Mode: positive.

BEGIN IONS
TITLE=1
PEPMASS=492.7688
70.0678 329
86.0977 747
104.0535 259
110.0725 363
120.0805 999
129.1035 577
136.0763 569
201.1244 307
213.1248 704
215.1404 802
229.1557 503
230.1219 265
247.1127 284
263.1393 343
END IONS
Not annotated. Eluted at 3.3 min.

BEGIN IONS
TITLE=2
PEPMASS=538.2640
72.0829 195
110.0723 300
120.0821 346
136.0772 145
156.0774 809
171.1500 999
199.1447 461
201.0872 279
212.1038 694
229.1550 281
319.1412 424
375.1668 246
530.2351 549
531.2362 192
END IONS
Fragments with one fitting formula: 156.0774 C6H10N3O2+. Eluted at 3.3 min.

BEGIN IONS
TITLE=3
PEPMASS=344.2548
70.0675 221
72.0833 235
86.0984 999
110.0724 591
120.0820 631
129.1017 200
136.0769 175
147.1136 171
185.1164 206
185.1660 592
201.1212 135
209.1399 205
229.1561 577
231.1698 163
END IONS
Likely formula C17H33N3O4 ([M+H]+, ion C17H34N3O4+). Eluted at 3.3 min.
Peak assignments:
- 110.0724: C5H8N3+
- 147.1136: C6H15N2O2+
- 185.1660: C10H21N2O+
- 229.1561: C11H21N2O3+

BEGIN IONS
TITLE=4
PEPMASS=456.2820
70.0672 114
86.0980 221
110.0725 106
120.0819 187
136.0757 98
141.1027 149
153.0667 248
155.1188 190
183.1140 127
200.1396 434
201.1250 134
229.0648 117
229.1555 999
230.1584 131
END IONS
Likely formula C21H37N5O6 ([M+H]+, ion C21H38N5O6+). Eluted at 3.4 min.
Peak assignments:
- 110.0725: C5H8N3+
- 141.1027: C7H13N2O+
- 153.0667: C7H9N2O2+
- 155.1188: C8H15N2O+
- 183.1140: C9H15N2O2+
- 200.1396: C9H18N3O2+
- 201.1250: C9H17N2O3+
- 229.0648: C17H9O+
- 229.1555: C11H21N2O3+

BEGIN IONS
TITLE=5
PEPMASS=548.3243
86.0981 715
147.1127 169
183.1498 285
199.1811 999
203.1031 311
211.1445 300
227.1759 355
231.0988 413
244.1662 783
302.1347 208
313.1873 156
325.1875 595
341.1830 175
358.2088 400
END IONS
Fragments with one fitting formula: 147.1127 C6H15N2O2+. Eluted at 3.4 min.

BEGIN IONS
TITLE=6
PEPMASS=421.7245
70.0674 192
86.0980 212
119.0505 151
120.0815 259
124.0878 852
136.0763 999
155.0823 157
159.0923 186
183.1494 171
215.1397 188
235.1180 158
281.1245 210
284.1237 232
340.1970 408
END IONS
Fragments with one fitting formula: 159.0923 C10H11N2+, 155.0823 C7H11N2O2+. Often a marker: 159.0923 (tryptophan immonium); isomers are possible. Eluted at 3.4 min.

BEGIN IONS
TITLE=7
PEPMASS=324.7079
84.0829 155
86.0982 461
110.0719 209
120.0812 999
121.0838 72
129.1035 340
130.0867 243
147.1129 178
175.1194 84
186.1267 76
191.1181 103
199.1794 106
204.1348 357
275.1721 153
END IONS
No confident match or formula. Eluted at 3.4 min.

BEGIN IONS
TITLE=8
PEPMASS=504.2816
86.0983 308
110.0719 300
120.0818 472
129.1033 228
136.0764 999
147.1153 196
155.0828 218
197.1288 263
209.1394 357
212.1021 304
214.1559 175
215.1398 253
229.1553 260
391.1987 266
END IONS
Likely formula C25H37N5O6 ([M+H]+, ion C25H38N5O6+). A better scan would help confirm this. Eluted at 3.4 min.
Peak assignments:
- 110.0719: C5H8N3+
- 155.0828: C7H11N2O2+
- 197.1288: C10H17N2O2+
- 209.1394: C9H21O5+
- 214.1559: C10H20N3O2+
- 215.1398: C10H19N2O3+
- 229.1553: C11H21N2O3+
- 391.1987: C19H27N4O5+

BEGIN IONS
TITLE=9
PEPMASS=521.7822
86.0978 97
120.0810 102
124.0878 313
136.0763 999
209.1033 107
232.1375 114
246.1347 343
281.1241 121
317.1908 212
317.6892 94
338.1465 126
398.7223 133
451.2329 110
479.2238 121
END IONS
No confident match or formula. Eluted at 3.4 min.

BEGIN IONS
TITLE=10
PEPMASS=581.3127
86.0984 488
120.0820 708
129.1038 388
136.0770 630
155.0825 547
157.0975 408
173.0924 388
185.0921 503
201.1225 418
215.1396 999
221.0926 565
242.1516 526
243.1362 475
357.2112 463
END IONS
Fragments with one fitting formula: 173.0924 C7H13N2O3+, 155.0825 C7H11N2O2+. Eluted at 3.4 min.

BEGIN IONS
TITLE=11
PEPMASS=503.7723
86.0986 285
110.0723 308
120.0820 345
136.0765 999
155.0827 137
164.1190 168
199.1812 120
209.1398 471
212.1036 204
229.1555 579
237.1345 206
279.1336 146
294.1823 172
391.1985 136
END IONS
Not annotated. Eluted at 3.4 min.

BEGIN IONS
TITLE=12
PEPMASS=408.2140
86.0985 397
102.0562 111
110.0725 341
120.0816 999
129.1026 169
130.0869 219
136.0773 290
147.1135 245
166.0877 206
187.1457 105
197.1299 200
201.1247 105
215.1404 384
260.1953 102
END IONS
[M+H]+ of C20H29N3O6; a weak lead is Glu-Leu-Phe, CC(C)CC(NC(=O)C(N)CCC(=O)O)C(=O)NC(Cc1ccccc1)C(=O)O or something close to it. Eluted at 3.4 min.
Possible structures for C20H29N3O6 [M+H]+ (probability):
- 10% Glu-Ile-Phe, CCC(C)C(NC(=O)C(N)CCC(=O)O)C(=O)NC(Cc1ccccc1)C(=O)O
- 5% Glu-Leu-Phe, CC(C)CC(NC(=O)C(N)CCC(=O)O)C(=O)NC(Cc1ccccc1)C(=O)O
- 4% Glu-Phe-Leu, CC(C)CC(NC(=O)C(Cc1ccccc1)NC(=O)C(N)CCC(=O)O)C(=O)O
- 3% Glu-Phe-Ile, CCC(C)C(NC(=O)C(Cc1ccccc1)NC(=O)C(N)CCC(=O)O)C(=O)O
- 78% other
Peak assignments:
- 102.0562: C4H8NO2+
- 110.0725: C5H8N3+
- 130.0869: C6H12NO2+
- 147.1135: C6H15N2O2+
- 166.0877: C9H12NO2+
- 187.1457: C9H19N2O2+
- 197.1299: C10H17N2O2+
- 201.1247: C9H17N2O3+
- 215.1404: C10H19N2O3+

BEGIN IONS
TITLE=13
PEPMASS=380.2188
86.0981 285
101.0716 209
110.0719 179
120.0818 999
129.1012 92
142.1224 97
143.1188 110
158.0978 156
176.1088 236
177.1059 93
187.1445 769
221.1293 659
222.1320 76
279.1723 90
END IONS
[M+H]+ of C19H29N3O5; a weak lead is Thr-Leu-Phe, CC(C)CC(NC(=O)C(N)C(C)O)C(=O)NC(Cc1ccccc1)C(=O)O or something close to it. Class: Polypeptides. Eluted at 3.5 min.
Possible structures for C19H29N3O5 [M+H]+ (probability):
- 9% Thr-Leu-Phe, CC(C)CC(NC(=O)C(N)C(C)O)C(=O)NC(Cc1ccccc1)C(=O)O
- 6% Thr-Phe-Leu, CC(C)CC(NC(=O)C(Cc1ccccc1)NC(=O)C(N)C(C)O)C(=O)O
- 4% Thr-Phe-Ile, CCC(C)C(NC(=O)C(Cc1ccccc1)NC(=O)C(N)C(C)O)C(=O)O
- 4% Thr-Ile-Phe, CCC(C)C(NC(=O)C(N)C(C)O)C(=O)NC(Cc1ccccc1)C(=O)O
- 77% other
Peak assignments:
- 101.0716: C4H9N2O+
- 110.0719: C5H8N3+
- 142.1224: C8H16NO+
- 143.1188: C7H15N2O+
- 158.0978: C11H12N+
- 187.1445: C9H19N2O2+
- 221.1293: C12H17N2O2+
- 279.1723: C15H23N2O3+

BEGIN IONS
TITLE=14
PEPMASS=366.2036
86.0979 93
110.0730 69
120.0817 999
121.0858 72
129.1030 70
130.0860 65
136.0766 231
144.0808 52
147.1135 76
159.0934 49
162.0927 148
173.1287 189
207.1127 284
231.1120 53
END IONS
Likely formula C18H27N3O5 ([M+H]+, ion C18H28N3O5+). Class: Polypeptides. Eluted at 3.5 min.
Possible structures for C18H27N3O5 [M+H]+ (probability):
- 23% Ser-Phe-Leu, CC(C)CC(NC(=O)C(Cc1ccccc1)NC(=O)C(N)CO)C(=O)O
- 15% Ser-Phe-Ile, CCC(C)C(NC(=O)C(Cc1ccccc1)NC(=O)C(N)CO)C(=O)O
- 62% other
Peak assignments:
- 130.0860: C6H12NO2+
- 144.0808: C10H10N+
- 147.1135: C6H15N2O2+
- 162.0927: C10H12NO+
- 173.1287: C8H17N2O2+
- 207.1127: C11H15N2O2+

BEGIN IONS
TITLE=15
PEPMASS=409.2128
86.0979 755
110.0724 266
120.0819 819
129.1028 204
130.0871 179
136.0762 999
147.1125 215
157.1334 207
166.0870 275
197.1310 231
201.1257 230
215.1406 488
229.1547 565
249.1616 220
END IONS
Fragments with one fitting formula: 130.0871 C6H12NO2+. Eluted at 3.5 min.

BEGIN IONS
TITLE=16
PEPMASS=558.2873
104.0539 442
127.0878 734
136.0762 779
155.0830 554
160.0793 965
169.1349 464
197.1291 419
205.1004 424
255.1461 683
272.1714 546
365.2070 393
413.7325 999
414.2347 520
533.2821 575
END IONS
Fragments with one fitting formula: 169.1349 C9H17N2O+, 127.0878 C6H11N2O+. Eluted at 3.5 min.

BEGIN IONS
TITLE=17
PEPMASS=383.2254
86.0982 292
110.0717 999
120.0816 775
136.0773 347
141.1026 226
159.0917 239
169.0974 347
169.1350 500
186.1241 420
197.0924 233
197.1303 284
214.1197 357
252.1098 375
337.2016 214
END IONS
Fragments with one fitting formula: 169.1350 C9H17N2O+, 159.0917 C10H11N2+, 110.0717 C5H8N3+. Often a marker: 159.0917 (tryptophan immonium), 110.0717 (histidine immonium); isomers are possible. Eluted at 3.5 min.

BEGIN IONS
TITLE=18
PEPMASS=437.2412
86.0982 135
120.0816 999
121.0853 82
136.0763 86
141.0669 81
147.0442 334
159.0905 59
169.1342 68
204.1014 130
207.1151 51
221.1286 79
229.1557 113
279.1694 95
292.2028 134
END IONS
Likely formula C21H32N4O6 ([M+H]+, ion C21H33N4O6+). A better scan would help confirm this. Eluted at 3.5 min.
Peak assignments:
- 141.0669: C6H9N2O2+
- 147.0442: C9H7O2+
- 169.1342: C9H17N2O+
- 204.1014: C10H12N4O+•
- 221.1286: C12H17N2O2+
- 229.1557: C11H21N2O3+
- 292.2028: C16H26N3O2+

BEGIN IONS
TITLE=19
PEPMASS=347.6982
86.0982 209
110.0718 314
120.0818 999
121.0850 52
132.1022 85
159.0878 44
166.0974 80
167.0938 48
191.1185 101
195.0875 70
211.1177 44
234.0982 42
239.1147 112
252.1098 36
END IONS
No annotation. Eluted at 3.5 min.

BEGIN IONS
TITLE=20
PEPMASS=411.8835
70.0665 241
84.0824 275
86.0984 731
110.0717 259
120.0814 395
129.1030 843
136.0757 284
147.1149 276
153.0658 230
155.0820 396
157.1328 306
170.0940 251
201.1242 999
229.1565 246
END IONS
Fragments with one fitting formula: 110.0717 C5H8N3+. Often a marker: 110.0717 (histidine immonium); isomers are possible. Eluted at 3.5 min.

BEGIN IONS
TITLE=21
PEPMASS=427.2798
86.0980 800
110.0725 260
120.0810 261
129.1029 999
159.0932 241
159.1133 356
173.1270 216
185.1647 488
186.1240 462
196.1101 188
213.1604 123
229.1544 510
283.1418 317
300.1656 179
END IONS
Not annotated. Eluted at 3.5 min.

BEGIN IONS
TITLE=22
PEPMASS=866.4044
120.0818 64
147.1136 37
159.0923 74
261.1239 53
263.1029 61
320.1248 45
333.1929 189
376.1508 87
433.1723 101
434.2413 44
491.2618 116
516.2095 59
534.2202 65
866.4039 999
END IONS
Tentative composition C41H56N9O12+. Eluted at 3.6 min.
Peak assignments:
- 147.1136: C6H15N2O2+
- 159.0923: C10H11N2+
- 261.1239: C14H17N2O3+
- 263.1029: C13H15N2O4+
- 320.1248: C15H18N3O5+
- 866.4039: C41H56N9O12+ precursor

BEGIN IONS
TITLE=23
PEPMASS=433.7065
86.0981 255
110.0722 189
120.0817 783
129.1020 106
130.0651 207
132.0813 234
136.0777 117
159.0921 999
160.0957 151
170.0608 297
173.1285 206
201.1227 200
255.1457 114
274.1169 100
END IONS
Fragments with one fitting formula: 159.0921 C10H11N2+, 132.0813 C9H10N+, 130.0651 C9H8N+. Often a marker: 159.0921 (tryptophan immonium), 130.0651 (indole methylene); isomers are possible. Eluted at 3.6 min.

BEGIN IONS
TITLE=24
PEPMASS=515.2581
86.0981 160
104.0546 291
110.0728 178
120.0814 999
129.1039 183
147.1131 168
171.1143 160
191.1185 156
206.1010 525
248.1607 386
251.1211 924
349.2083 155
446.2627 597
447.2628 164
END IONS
Ranked ion formulas (unconfirmed): C28H39N2O5S+, score 0.13. Fragments with one fitting formula: 147.1131 C6H15N2O2+. Eluted at 3.6 min.

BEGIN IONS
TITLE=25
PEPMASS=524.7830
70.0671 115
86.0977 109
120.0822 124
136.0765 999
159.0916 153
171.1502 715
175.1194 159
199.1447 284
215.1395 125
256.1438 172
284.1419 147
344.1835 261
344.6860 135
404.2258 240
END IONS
Fragments with one fitting formula: 171.1502 C9H19N2O+, 159.0916 C10H11N2+. Often a marker: 159.0916 (tryptophan immonium); isomers are possible. Eluted at 3.6 min.

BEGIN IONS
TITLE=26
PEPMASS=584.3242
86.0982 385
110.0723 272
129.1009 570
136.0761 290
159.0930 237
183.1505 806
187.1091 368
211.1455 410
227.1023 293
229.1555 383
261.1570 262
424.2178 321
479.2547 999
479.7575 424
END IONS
Unknown. Eluted at 3.6 min.

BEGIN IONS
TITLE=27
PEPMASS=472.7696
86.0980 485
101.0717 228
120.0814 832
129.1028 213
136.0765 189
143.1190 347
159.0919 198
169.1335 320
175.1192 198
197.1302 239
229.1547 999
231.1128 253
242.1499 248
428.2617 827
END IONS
Fragments with one fitting formula: 159.0919 C10H11N2+, 143.1190 C7H15N2O+, 101.0717 C4H9N2O+. Often a marker: 159.0919 (tryptophan immonium); isomers are possible. Eluted at 3.6 min.

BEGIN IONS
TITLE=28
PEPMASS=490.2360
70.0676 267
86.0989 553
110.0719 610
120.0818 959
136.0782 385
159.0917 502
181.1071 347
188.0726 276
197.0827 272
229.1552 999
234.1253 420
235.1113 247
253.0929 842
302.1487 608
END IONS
Fragments with one fitting formula: 159.0917 C10H11N2+. Often a marker: 159.0917 (tryptophan immonium); isomers are possible. Eluted at 3.6 min.

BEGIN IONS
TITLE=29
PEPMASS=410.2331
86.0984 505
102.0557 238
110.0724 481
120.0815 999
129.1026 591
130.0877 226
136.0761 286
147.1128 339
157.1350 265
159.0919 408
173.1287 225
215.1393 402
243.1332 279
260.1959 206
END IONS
Fragments with one fitting formula: 159.0919 C10H11N2+, 157.1350 C8H17N2O+, 147.1128 C6H15N2O2+, 102.0557 C4H8NO2+. Often a marker: 159.0919 (tryptophan immonium); isomers are possible. Eluted at 3.6 min.

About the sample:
Organism or sample type: Mus musculus
Acquired on: impact
Preparation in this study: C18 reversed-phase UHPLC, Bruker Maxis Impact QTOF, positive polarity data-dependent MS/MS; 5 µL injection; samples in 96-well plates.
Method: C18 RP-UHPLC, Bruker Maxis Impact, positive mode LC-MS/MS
